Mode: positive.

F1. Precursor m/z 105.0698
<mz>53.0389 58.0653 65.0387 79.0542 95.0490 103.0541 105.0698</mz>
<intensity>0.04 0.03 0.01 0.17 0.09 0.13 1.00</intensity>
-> The ion is C8H9+. Eluted at 3.2 min.

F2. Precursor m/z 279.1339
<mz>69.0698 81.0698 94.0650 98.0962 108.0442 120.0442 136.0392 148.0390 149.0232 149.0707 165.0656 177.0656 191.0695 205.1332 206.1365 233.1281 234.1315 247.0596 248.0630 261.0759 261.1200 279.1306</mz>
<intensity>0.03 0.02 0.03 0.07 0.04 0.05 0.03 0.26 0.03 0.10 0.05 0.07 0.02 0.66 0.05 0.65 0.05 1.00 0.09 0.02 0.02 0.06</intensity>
<ion>"" "" "" "C6H12N+" "C6H6NO+" "C7H6NO+" "" "C8H6NO2+" "" "C8H9N2O+" "C8H9N2O2+" "C9H9N2O2+" "" "C12H17N2O+ loss of C2H2O3" "" "C13H17N2O2+ loss of CH2O2" "" "" "" "" "" "C14H19N2O4+ precursor"</ion>
-> Ion formula probably C14H19N2O4+. Confidence 0.69. Eluted at 3.2 min.

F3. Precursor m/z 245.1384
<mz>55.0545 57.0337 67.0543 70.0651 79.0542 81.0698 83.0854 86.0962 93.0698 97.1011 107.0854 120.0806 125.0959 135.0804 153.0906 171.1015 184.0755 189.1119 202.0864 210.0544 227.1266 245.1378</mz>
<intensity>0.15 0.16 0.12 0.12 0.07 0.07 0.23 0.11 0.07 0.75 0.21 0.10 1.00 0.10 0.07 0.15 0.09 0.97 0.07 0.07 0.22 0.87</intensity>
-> Precursor loses C6H10O5 to 83.0854. By mass alone: 171.1015 C9H15O3+, 125.0959 C8H13O+, 120.0806 C8H10N+, 107.0854 C8H11+, 97.1011 C7H13+, 93.0698 C7H9+, 86.0962 C5H12N+, 83.0854 C6H11+, 81.0698 C6H9+, 79.0542 C6H7+, 70.0651 C4H8N+, 67.0543 C5H7+, 57.0337 C3H5O+, 55.0545 C4H7+. No confident formula. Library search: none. Eluted at 3.2 min.

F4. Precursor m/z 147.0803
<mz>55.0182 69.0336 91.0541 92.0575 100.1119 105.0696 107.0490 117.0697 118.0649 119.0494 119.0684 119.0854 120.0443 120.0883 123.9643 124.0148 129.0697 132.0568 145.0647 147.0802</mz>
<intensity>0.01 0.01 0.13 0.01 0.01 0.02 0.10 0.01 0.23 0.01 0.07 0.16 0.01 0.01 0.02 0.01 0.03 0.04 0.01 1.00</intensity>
<ion>"" "" "C7H7+ loss of C3H4O" "" "" "C8H9+ loss of C2H2O" "C7H7O+ loss of C3H4" "C9H9+ loss of CH2O" "" "C8H7O+ loss of C2H4" "" "C9H11+ loss of CO" "" "" "" "" "C10H9+ loss of H2O" "C9H8O+•" "" "C10H11O+ precursor"</ion>
-> The ion is C10H11O+. Confidence 1.00. Eluted at 3.2 min.

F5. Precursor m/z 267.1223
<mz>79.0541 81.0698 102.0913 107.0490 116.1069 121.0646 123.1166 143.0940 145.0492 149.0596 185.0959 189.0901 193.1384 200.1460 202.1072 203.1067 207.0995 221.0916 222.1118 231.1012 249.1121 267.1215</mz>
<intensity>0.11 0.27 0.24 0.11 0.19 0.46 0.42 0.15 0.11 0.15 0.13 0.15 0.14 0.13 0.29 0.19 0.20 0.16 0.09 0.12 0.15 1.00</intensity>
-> Precursor loses H2O to 249.1121, 2 H2O to 231.1012, CH2O2 + H2O to 203.1067, C6H10O4 to 121.0646. By mass alone: 145.0492 C6H9O4+, 123.1166 C9H15+, 121.0646 C8H9O+, 116.1069 C6H14NO+, 107.0490 C7H7O+, 102.0913 C5H12NO+, 81.0698 C6H9+, 79.0541 C6H7+. No confident formula. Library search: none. Eluted at 3.2 min.

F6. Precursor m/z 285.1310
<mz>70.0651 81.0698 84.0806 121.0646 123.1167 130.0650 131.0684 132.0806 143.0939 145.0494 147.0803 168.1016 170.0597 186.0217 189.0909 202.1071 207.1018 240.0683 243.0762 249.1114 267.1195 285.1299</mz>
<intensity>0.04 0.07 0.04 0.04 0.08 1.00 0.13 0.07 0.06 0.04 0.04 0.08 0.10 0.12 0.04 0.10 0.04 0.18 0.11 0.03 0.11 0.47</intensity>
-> Precursor loses H2O to 267.1195. By mass alone: 132.0806 C9H10N+, 130.0650 C9H8N+, 123.1167 C9H15+, 81.0698 C6H9+. No confident formula. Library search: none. Eluted at 3.3 min.

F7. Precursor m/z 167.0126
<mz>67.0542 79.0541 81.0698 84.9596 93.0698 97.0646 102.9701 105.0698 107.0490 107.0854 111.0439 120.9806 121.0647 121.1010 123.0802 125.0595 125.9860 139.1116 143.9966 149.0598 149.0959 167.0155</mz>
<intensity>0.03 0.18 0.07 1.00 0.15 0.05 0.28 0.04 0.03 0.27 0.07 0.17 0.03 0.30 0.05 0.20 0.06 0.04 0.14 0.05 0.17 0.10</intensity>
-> Likely inorganic or metal-containing ion. A better scan would help confirm this. Confidence 0.78. Eluted at 3.3 min.

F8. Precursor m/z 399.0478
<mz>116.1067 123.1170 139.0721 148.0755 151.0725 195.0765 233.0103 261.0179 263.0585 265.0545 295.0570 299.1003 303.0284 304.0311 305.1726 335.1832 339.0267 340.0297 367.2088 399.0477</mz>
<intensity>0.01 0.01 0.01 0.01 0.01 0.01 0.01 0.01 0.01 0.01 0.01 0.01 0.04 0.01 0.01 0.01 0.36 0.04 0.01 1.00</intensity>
<ion>"" "" "" "" "" "" "" "" "" "" "" "" "C12H13Cl2N2O3+ loss of C3H5NaO2" "" "" "" "C13H14Cl2N2NaO3+ loss of C2H4O2" "" "" "C15H18Cl2N2NaO5+ precursor"</ion>
-> C15H18Cl2N2NaO5+; most likely C15H18Cl2N2O5 as [M+Na]+. No structure assigned. Another ion of the same compound would help confirm this. Confidence 0.76. Eluted at 3.3 min.

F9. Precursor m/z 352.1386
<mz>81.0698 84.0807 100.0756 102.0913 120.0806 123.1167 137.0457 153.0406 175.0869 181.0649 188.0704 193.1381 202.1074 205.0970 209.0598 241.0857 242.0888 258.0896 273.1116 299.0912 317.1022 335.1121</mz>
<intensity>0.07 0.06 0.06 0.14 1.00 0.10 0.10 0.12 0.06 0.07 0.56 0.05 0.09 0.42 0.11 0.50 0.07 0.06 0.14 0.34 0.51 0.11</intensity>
<ion>"C6H9+" "" "" "" "" "C9H15+" "" "" "" "C13H9O+" "C11H10NO2+" "" "C9H16NO4+" "" "C14H9O2+" "C15H13O3+" "" "" "C16H17O4+ loss of CH5NO3" "C17H15O5+ loss of 2 H2O + NH3" "C17H17O6+ loss of H2O + NH3" "C17H19O7+ loss of NH3"</ion>
-> Ion formula probably C17H22NO7+. Confidence 0.61. Eluted at 3.3 min.

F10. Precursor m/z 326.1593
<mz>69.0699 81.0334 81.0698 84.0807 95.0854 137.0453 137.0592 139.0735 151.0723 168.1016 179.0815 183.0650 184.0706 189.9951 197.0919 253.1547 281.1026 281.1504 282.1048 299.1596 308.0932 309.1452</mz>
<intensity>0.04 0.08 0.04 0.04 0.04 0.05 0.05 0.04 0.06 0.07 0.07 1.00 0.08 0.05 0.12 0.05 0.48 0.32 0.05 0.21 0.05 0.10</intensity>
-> Ion formula probably C16H24NO6+. A better scan would help confirm this. Eluted at 3.3 min.

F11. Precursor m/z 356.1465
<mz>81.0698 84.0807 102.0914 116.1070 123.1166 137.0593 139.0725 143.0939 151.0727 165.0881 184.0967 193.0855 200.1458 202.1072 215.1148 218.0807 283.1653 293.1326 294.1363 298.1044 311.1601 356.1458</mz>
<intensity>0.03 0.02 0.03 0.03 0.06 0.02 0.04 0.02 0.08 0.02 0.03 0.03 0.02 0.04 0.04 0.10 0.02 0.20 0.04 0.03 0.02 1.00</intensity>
<ion>"C6H9+" "C5H10N+" "C5H12NO+" "C6H14NO+" "C9H15+" "C8H9O2+" "C6H12NaO2+" "" "C7H12NaO2+" "C8H14NaO2+" "C9H14NO3+" "C11H13O3+" "" "C9H16NO4+" "" "C12H12NO3+" "" "" "" "C15H17NNaO4+ loss of C3H6O" "" "C18H23NNaO5+ precursor"</ion>
-> C18H23NNaO5+; most likely C18H23NO5 as [M+Na]+. No structure assigned. Another ion of the same compound would help confirm this. Confidence 0.83. Eluted at 3.3 min.

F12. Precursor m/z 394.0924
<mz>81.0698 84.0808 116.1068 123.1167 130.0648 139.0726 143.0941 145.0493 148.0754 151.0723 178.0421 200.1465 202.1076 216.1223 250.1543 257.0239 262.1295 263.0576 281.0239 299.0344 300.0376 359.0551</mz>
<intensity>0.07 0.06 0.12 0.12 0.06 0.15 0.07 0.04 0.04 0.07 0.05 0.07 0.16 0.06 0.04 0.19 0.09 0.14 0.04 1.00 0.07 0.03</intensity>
<ion>"C6H9+" "C5H10N+" "C6H14NO+" "C9H15+" "C9H8N+" "" "" "" "C9H10NO+" "" "C10H9ClN+" "" "C9H16NO4+" "C10H18NO4+" "" "C11H11Cl2N2O+" "" "C13H12ClN2O2+" "" "C13H13Cl2N2O2+ loss of C2H9NO3" "" ""</ion>
-> C15H22Cl2N3O5+; most likely C15H18Cl2N2O5 as [M+NH4]+. No structure assigned. Confidence 0.77. Eluted at 3.3 min.
Ranked candidates for C15H18Cl2N2O5 [M+NH4]+: CC(=O)Nc1ccc(C(O)C(COC(C)=O)NC(=O)C(Cl)Cl)cc1 (in silico) (0.20); other (0.80)

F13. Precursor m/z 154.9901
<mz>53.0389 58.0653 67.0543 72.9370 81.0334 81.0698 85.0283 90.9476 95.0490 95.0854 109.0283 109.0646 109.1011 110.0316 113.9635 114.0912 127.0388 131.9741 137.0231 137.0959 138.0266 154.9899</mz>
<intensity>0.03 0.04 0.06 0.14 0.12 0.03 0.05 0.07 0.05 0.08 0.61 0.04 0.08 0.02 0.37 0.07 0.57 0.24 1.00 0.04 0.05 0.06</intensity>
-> Probably not a sample metabolite as such: iron adduct ion, FeC4H7N2O+. A better scan would help confirm this. Confidence 0.91. Eluted at 3.3 min.

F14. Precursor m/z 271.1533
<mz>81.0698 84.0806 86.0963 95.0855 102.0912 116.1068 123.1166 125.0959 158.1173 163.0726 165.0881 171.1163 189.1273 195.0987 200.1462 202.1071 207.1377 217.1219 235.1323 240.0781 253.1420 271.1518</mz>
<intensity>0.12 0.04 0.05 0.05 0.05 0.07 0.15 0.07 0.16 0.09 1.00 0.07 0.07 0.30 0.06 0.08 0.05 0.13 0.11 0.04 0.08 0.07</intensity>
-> Ion formula probably C14H23O5+. A better scan would help confirm this. Some main peaks are unassigned, so the spectrum may be mixed. Eluted at 3.3 min.

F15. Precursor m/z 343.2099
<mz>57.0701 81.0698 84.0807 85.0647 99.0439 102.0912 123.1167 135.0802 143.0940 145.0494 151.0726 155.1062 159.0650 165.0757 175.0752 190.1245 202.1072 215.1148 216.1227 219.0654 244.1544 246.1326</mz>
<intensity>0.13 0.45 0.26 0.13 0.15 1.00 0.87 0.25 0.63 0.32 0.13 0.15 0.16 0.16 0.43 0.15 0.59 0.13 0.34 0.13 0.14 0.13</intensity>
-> By mass alone: 165.0757 C6H13O5+, 159.0650 C7H11O4+, 155.1062 C9H15O2+, 145.0494 C6H9O4+, 135.0802 C9H11O+, 123.1167 C9H15+, 102.0912 C5H12NO+, 99.0439 C5H7O2+, 85.0647 C5H9O+, 84.0807 C5H10N+, 81.0698 C6H9+, 57.0701 C4H9+. No confident formula. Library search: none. Eluted at 3.3 min.

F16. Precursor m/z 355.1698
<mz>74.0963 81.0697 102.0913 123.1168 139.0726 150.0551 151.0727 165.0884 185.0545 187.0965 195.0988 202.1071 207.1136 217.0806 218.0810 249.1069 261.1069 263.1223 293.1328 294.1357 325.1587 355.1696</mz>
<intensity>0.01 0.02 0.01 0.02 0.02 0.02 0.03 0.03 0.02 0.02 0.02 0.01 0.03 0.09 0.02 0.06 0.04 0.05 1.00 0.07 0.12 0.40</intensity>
<ion>"" "" "" "" "" "" "" "" "" "" "" "" "" "" "" "C8H14N6NaO2+" "" "C9H16N6NaO2+ loss of C3H8O3" "C10H18N6NaO3+ loss of C2H6O2" "" "C11H22N6NaO4+ loss of CH2O" "C12H24N6NaO5+ precursor"</ion>
-> Ion formula probably C12H24N6NaO5+. Confidence 0.67. Eluted at 3.3 min.
Ranked candidates for C12H24N6O5 [M+Na]+: COCN(COC)c1nc(NCO)nc(N(COC)COC)n1 (0.20); COCNc1nc(N(CO)COC)nc(N(COC)COC)n1 (0.15); other (0.65)

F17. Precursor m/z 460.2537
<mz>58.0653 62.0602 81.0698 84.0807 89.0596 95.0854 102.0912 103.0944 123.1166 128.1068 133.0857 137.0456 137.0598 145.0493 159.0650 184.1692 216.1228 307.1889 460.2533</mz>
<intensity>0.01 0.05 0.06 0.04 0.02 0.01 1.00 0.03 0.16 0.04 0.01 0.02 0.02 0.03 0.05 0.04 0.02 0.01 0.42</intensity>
<ion>"" "C2H8NO+" "C6H9+" "C5H10N+" "" "" "C5H12NO+" "" "C9H15+" "C7H14NO+" "" "" "" "" "C7H11O4+" "" "" "" "C22H38NO9+ precursor"</ion>
-> Ion formula probably C22H38NO9+. A better scan would help confirm this. Confidence 0.74. Eluted at 3.3 min.

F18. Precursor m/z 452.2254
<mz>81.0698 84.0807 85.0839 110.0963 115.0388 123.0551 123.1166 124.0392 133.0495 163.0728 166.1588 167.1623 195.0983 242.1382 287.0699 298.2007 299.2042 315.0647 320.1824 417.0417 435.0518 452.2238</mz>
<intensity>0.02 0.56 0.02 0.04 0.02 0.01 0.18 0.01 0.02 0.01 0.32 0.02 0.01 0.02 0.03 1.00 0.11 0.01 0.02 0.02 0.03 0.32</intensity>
<ion>"" "C5H10N+" "" "" "" "" "C9H15+" "" "" "" "C11H20N+" "" "" "" "" "C16H28NO4+" "" "" "" "" "" "C21H35NNaO8+ precursor"</ion>
-> [M+Na]+ of C21H35NO8; best candidate, uncertain: COC(=O)CCC(=O)OCCN1C(C)(C)CC(OC(=O)CCC(=O)OC)CC1(C)C. Confidence 0.52. Eluted at 3.3 min.
Ranked candidates for C21H35NO8 [M+Na]+: COC(=O)CCC(=O)OCCN1C(C)(C)CC(OC(=O)CCC(=O)OC)CC1(C)C (0.52); other (0.48)

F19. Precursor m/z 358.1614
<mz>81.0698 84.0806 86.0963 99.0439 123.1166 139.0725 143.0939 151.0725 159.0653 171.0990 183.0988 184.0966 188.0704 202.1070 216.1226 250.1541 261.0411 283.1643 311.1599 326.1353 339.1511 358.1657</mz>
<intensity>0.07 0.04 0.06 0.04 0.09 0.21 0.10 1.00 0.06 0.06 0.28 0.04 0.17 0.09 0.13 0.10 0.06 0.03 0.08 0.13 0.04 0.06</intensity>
<ion>"C6H9+" "" "C5H12N+" "C5H7O2+" "C9H15+" "C6H12NaO2+" "" "C7H12NaO2+" "C7H11O4+" "C7H16NaO3+" "C8H16NaO3+" "" "C11H10NO2+" "C9H16NO4+" "C10H18NO4+" "" "" "" "" "C17H21NNaO4+ loss of CH4O" "" "C18H25NNaO5+ precursor"</ion>
-> Ion formula probably C18H25NNaO5+. Another ion of the same compound would help confirm this. Confidence 0.51. Eluted at 3.4 min.

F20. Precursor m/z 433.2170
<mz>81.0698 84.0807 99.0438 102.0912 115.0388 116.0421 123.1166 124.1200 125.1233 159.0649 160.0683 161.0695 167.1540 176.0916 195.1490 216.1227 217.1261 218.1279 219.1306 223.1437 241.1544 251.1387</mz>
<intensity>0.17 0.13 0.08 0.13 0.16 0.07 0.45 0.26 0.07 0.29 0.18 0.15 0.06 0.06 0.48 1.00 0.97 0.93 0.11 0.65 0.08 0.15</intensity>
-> By mass alone: 167.1540 C10H19N2+, 159.0649 C7H11O4+, 123.1166 C9H15+, 115.0388 C5H7O3+, 102.0912 C5H12NO+, 99.0438 C5H7O2+, 84.0807 C5H10N+, 81.0698 C6H9+. No confident formula. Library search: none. Eluted at 3.4 min.

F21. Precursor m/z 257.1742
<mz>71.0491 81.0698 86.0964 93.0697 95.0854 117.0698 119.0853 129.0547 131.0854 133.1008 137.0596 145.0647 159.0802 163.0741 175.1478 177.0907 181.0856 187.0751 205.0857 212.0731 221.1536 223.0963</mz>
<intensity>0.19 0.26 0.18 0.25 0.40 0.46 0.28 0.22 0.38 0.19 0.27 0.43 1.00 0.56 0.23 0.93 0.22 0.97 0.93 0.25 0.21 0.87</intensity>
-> Precursor loses 2 H2O to 221.1536. By mass alone: 129.0547 C6H9O3+, 95.0854 C7H11+, 93.0697 C7H9+, 86.0964 C5H12N+, 81.0698 C6H9+, 71.0491 C4H7O+. No confident formula. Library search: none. Eluted at 3.4 min.

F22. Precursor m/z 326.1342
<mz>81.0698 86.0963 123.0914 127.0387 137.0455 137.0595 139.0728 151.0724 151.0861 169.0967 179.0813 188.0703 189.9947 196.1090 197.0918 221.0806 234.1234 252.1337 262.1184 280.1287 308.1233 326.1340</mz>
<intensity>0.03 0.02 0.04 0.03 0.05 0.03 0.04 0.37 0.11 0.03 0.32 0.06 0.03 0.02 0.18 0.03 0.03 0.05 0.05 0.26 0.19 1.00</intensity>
<ion>"C6H9+" "C5H12N+" "C7H11N2+" "C6H7O3+" "" "C8H9O2+" "C6H9N3O+•" "" "C8H11N2O+" "C8H13N2O2+" "C9H11N2O2+" "C11H10NO2+" "" "" "C9H13N2O3+" "C12H13O4+" "C12H16N3O2+ loss of C2H4O4" "C12H18N3O3+ loss of C2H2O3" "C13H16N3O3+ loss of CH2O2 + H2O" "C13H18N3O4+ loss of CH2O2" "C14H18N3O5+ loss of H2O" "C14H20N3O6+ precursor"</ion>
-> C14H20N3O6+; most likely C14H19N3O6 as [M+H]+. No structure assigned. Likely class: Carboxylic acids and derivatives. Confidence 0.76. Eluted at 3.4 min.

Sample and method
Source: Alternaria
MS platform: Q Exactive
Method: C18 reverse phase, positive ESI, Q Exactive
Extract: ethyl acetate
Time: 3 weeks
Material: fungal culture extract
Title: Chemical and Genetic Fungal Diversity
Keywords: LCMS, ALTERNARIA
